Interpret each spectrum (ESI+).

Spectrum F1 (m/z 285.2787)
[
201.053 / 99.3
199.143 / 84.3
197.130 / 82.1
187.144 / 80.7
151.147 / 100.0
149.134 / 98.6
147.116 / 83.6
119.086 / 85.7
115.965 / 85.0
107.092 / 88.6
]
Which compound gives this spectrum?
Ion formula probably C18H37O2+. Some main peaks are unassigned, so the spectrum may be mixed. Observed at 14.8 min.

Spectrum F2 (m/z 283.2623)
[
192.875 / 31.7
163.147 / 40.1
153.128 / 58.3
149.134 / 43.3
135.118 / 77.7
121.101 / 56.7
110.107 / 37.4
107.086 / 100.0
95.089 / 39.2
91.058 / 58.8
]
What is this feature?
Composition C18H35O2+; not identified further. Some main peaks are unassigned, so the spectrum may be mixed. Observed at 14.6 min.

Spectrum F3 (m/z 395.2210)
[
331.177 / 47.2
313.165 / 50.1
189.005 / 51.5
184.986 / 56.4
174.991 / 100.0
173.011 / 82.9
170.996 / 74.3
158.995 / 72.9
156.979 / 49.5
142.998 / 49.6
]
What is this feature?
Likely metal adduct ion. This scan alone may not settle the call. Confidence 0.56. Observed at 15.2 min.

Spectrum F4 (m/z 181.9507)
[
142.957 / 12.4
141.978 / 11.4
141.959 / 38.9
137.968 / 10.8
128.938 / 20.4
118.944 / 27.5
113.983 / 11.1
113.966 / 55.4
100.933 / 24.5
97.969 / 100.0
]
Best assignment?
Likely inorganic or metal-containing ion. Confidence 0.80. Observed at 16.0 min.

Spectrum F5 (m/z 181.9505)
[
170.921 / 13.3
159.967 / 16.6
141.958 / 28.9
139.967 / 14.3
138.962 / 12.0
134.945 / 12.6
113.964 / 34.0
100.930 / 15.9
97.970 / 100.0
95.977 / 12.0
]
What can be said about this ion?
Likely inorganic or metal-containing ion. Confidence 0.80. Observed at 16.5 min.

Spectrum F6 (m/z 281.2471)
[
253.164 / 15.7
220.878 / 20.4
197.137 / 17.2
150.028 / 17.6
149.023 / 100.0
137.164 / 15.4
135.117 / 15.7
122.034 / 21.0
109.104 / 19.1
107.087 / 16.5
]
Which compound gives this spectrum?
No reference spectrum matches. No formula scored well. Fragments with one fitting formula: 107.087 C8H11+. Observed at 18.7 min.

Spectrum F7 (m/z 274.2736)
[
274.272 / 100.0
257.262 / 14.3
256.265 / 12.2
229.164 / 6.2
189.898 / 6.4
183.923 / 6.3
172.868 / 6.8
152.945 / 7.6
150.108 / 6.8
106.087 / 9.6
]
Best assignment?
Ion formula probably C16H36NO2+. Observed at 17.9 min.

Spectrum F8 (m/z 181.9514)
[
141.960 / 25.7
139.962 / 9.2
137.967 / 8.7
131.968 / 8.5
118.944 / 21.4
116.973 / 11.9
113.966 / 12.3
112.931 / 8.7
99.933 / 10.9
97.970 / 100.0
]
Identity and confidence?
Likely inorganic or metal-containing ion. This scan alone may not settle the call. Confidence 0.78. Observed at 19.9 min.

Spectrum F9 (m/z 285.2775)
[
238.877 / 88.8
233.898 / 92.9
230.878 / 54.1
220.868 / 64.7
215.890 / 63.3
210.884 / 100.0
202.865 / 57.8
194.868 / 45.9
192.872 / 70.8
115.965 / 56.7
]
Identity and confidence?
Likely inorganic or metal-containing ion. This scan alone may not settle the call. Confidence 0.69. Observed at 15.3 min.

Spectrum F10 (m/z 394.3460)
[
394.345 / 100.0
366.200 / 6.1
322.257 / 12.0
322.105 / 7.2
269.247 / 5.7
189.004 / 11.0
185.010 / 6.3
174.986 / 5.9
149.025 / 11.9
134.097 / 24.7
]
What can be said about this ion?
Likely DODPA, CC(C)(C)CC(C)(C)c1ccc(Nc2ccc(C(C)(C)CC(C)(C)C)cc2)cc1 (C28H43N, [M+H]+). Observed at 18.9 min.

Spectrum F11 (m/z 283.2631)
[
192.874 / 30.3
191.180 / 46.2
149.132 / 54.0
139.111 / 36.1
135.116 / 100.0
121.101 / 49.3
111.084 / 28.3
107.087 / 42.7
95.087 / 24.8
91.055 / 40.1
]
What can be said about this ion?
Composition C18H35O2+; not identified further. Some main peaks are unassigned, so the spectrum may be mixed. Observed at 18.6 min.

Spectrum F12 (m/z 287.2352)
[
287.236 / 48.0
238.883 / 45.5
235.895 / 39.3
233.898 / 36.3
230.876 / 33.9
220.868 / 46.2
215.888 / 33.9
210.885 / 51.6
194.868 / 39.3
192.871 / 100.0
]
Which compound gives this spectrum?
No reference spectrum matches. No formula scored well. Observed at 15.2 min.

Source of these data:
Species: Homo sapiens
Instrument: maXis
Study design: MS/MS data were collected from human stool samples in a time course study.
Method: maXis instrument, MS/MS
Material: stool
Dataset: Human Stool Study from Human Stool
Tags: Human, Time Course, Stool
